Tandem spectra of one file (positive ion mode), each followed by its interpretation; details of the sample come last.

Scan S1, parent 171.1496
55.0546, 8 <C4H7+ loss of C5H12N2O>
72.0445, 87 <C3H6NO+ loss of C6H13N>
83.0856, 24 <C6H11+ loss of C3H8N2O>
88.9525, 4
89.0710, 100 <C3H9N2O+ loss of C6H10>
89.9397, 3
92.0494, 3
93.0573, 3
100.0755, 2
130.9664, 3
148.9790, 4
171.1494, 63 <C9H19N2O+ (precursor)>
-> Likely formula C9H18N2O ([M+H]+, ion C9H19N2O+). RT 25.8 min.
Ranked candidates for C9H18N2O [M+H]+: 3-Cyclohexyl-1,1-dimethylurea, CN(C)C(=O)NC1CCCCC1 (28%); not listed (72%)

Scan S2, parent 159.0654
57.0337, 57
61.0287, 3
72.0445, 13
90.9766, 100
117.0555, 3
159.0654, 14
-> Composition C7H11O4+; not identified further. This scan alone may not settle the call. Much of the strong signal is not assigned to this ion. RT 13.6 min.

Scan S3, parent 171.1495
55.0545, 9 <C4H7+ loss of C5H12N2O>
72.0445, 86 <C3H6NO+ loss of C6H13N>
83.0856, 25 <C6H11+ loss of C3H8N2O>
88.9527, 4
89.0710, 100 <C3H9N2O+ loss of C6H10>
92.0497, 4 <C6H6N+ loss of C3H13NO>
93.0574, 3
124.0869, 4
148.9764, 3
171.1494, 63 <C9H19N2O+ (precursor)>
-> Likely formula C9H18N2O ([M+H]+, ion C9H19N2O+). RT 19.3 min.
Ranked candidates for C9H18N2O [M+H]+: 3-Cyclohexyl-1,1-dimethylurea, CN(C)C(=O)NC1CCCCC1 (28%); not listed (72%)

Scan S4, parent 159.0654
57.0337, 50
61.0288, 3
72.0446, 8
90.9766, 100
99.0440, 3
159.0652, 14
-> Composition C7H11O4+; not identified further. This scan alone may not settle the call. Much of the strong signal is not assigned to this ion. RT 13.8 min.

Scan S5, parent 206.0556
86.0964, 53 <C5H12N+ loss of H2NaO4P>
116.0526, 4
146.9818, 100 <C2H5NaO4P+ loss of C3H9N>
206.0550, 10 <C5H14NNaO4P+ (precursor)>
-> Likely Phosphocholine, C[N+](C)(C)CCOP(=O)([O-])O (C5H14NO4P, [M+Na]+). Class: Organic phosphoric acids and derivatives. RT 14.5 min.
Ranked candidates for C5H14NO4P [M+Na]+: Phosphocholine, C[N+](C)(C)CCOP(=O)([O-])O (89%); not listed (11%)

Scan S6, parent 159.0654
53.0384, 3
57.0337, 100 <C3H5O+ loss of C4H6O3>
61.0286, 13 <C2H5O2+ loss of C5H6O2>
72.0444, 13
90.9766, 63
99.0439, 4
117.0548, 6 <C5H9O3+ loss of C2H2O>
159.0654, 29 <C7H11O4+ (precursor)>
-> Likely formula C7H10O4 ([M+H]+, ion C7H11O4+). This scan alone may not settle the call. RT 14.1 min.

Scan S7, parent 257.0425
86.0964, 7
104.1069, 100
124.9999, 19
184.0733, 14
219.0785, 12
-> Composition C9H14KO6+; not identified further. This ion alone may not settle the call. Much of the strong signal is not assigned to this ion. RT 13.0 min.

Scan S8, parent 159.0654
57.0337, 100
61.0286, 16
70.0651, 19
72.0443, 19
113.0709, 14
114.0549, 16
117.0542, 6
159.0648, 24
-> Fragments with one fitting formula: 117.0542 C5H9O3+, 114.0549 C5H8NO2+, 113.0709 C5H9N2O+, 61.0286 C2H5O2+, 57.0337 C3H5O+. RT 11.9 min.

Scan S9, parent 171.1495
55.0545, 9 <C4H7+ loss of C5H12N2O>
72.0444, 92 <C3H6NO+ loss of C6H13N>
83.0855, 27 <C6H11+ loss of C3H8N2O>
88.9525, 3
89.0709, 100 <C3H9N2O+ loss of C6H10>
90.0744, 2
92.0496, 5 <C6H6N+ loss of C3H13NO>
93.0577, 4
107.9504, 2
130.9668, 2
148.9771, 3
171.1493, 66 <C9H19N2O+ (precursor)>
-> Likely formula C9H18N2O ([M+H]+, ion C9H19N2O+). RT 24.0 min.
Ranked candidates for C9H18N2O [M+H]+: 3-Cyclohexyl-1,1-dimethylurea, CN(C)C(=O)NC1CCCCC1 (28%); not listed (72%)

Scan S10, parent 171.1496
55.0545, 9 <C4H7+ loss of C5H12N2O>
72.0445, 90 <C3H6NO+ loss of C6H13N>
83.0855, 25 <C6H11+ loss of C3H8N2O>
88.9526, 7
89.0710, 100 <C3H9N2O+ loss of C6H10>
89.9398, 5
90.0743, 2
92.0495, 4
93.0573, 2
98.9751, 2
100.1120, 4 <C6H14N+ loss of C3H5NO>
107.9504, 3
109.9591, 3
130.9671, 5
148.9776, 9
171.1493, 65 <C9H19N2O+ (precursor)>
-> Likely formula C9H18N2O ([M+H]+, ion C9H19N2O+). RT 26.6 min.
Ranked candidates for C9H18N2O [M+H]+: 3-Cyclohexyl-1,1-dimethylurea, CN(C)C(=O)NC1CCCCC1 (28%); not listed (72%)

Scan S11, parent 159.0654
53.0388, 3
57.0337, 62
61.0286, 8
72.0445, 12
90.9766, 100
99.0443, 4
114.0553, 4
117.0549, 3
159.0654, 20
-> Composition C7H11O4+; not identified further. This scan alone may not settle the call. Much of the strong signal is not assigned to this ion. RT 14.0 min.

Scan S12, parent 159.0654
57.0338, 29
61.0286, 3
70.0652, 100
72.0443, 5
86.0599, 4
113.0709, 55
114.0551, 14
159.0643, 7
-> Fragments with one fitting formula: 114.0551 C5H8NO2+, 113.0709 C5H9N2O+, 57.0338 C3H5O+. RT 11.7 min.

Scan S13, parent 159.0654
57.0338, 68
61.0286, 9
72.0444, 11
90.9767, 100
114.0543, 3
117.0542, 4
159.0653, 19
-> Composition C7H11O4+; not identified further. This scan alone may not settle the call. Much of the strong signal is not assigned to this ion. RT 14.0 min.

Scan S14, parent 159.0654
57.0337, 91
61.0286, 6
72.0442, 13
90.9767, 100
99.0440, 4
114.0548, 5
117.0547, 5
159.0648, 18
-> Composition C7H11O4+; not identified further. This scan alone may not settle the call. RT 13.6 min.

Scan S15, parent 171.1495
55.0545, 8 <C4H7+ loss of C5H12N2O>
72.0444, 85 <C3H6NO+ loss of C6H13N>
83.0855, 27 <C6H11+ loss of C3H8N2O>
88.9526, 10
89.0709, 100 <C3H9N2O+ loss of C6H10>
89.9397, 5
92.0493, 5 <C6H6N+ loss of C3H13NO>
93.0573, 3
100.1122, 4 <C6H14N+ loss of C3H5NO>
107.9501, 4
109.9585, 3
125.9610, 3
130.9664, 7
141.9705, 4
148.9774, 13
171.1492, 65 <C9H19N2O+ (precursor)>
-> Likely formula C9H18N2O ([M+H]+, ion C9H19N2O+). RT 26.8 min.
Ranked candidates for C9H18N2O [M+H]+: 3-Cyclohexyl-1,1-dimethylurea, CN(C)C(=O)NC1CCCCC1 (27%); not listed (73%)

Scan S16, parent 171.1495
55.0546, 8 <C4H7+ loss of C5H12N2O>
72.0444, 91 <C3H6NO+ loss of C6H13N>
83.0856, 25 <C6H11+ loss of C3H8N2O>
88.9527, 5
89.0710, 100 <C3H9N2O+ loss of C6H10>
89.9397, 3
92.0495, 4 <C6H6N+ loss of C3H13NO>
93.0575, 4
130.9665, 2
148.9780, 5
171.1493, 62 <C9H19N2O+ (precursor)>
-> Likely formula C9H18N2O ([M+H]+, ion C9H19N2O+). RT 24.9 min.
Ranked candidates for C9H18N2O [M+H]+: 3-Cyclohexyl-1,1-dimethylurea, CN(C)C(=O)NC1CCCCC1 (28%); not listed (72%)

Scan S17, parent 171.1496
55.0545, 9 <C4H7+ loss of C5H12N2O>
72.0444, 92 <C3H6NO+ loss of C6H13N>
83.0856, 26 <C6H11+ loss of C3H8N2O>
88.9526, 8
89.0709, 100 <C3H9N2O+ loss of C6H10>
89.9399, 4
92.0495, 4
93.0573, 4
100.1119, 3
107.9502, 3
130.9668, 4
148.9774, 9
171.1492, 62 <C9H19N2O+ (precursor)>
-> Likely formula C9H18N2O ([M+H]+, ion C9H19N2O+). RT 26.5 min.
Ranked candidates for C9H18N2O [M+H]+: 3-Cyclohexyl-1,1-dimethylurea, CN(C)C(=O)NC1CCCCC1 (28%); not listed (72%)

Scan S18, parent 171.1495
55.0545, 9 <C4H7+ loss of C5H12N2O>
72.0444, 99 <C3H6NO+ loss of C6H13N>
83.0855, 28 <C6H11+ loss of C3H8N2O>
88.9524, 4
89.0709, 100 <C3H9N2O+ loss of C6H10>
89.9397, 2
92.0493, 3
93.0573, 4
130.9661, 2
148.9785, 4
171.1493, 68 <C9H19N2O+ (precursor)>
-> Likely formula C9H18N2O ([M+H]+, ion C9H19N2O+). RT 25.1 min.
Ranked candidates for C9H18N2O [M+H]+: 3-Cyclohexyl-1,1-dimethylurea, CN(C)C(=O)NC1CCCCC1 (28%); not listed (72%)

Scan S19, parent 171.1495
55.0545, 9 <C4H7+ loss of C5H12N2O>
72.0444, 92 <C3H6NO+ loss of C6H13N>
83.0855, 27 <C6H11+ loss of C3H8N2O>
88.9526, 5
89.0709, 100 <C3H9N2O+ loss of C6H10>
89.9401, 3
92.0494, 4 <C6H6N+ loss of C3H13NO>
93.0575, 3
98.9756, 2
100.1121, 2
107.9505, 2
130.9666, 3
148.9785, 6
171.1493, 64 <C9H19N2O+ (precursor)>
-> Likely formula C9H18N2O ([M+H]+, ion C9H19N2O+). RT 26.1 min.
Ranked candidates for C9H18N2O [M+H]+: 3-Cyclohexyl-1,1-dimethylurea, CN(C)C(=O)NC1CCCCC1 (28%); not listed (72%)

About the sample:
Species: Mus musculus
Preparation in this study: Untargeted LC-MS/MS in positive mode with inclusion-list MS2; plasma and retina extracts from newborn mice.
Run details: material: retina; method: positive mode LC-MS/MS
Project: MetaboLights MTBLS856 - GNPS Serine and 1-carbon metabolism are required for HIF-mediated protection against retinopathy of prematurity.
